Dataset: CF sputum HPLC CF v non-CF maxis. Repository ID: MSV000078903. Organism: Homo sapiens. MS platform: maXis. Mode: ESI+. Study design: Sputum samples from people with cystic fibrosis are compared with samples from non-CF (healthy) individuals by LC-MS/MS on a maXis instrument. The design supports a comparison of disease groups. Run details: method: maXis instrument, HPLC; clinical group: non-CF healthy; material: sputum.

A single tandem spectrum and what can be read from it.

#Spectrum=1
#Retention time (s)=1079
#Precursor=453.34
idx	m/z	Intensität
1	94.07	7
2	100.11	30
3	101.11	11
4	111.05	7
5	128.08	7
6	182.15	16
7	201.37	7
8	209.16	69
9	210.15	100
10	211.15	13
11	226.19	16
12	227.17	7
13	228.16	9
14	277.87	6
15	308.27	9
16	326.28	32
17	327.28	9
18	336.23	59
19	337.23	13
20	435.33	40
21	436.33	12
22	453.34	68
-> Best ion formula, uncertain: C24H45N4O4+. This scan alone may not settle the call.
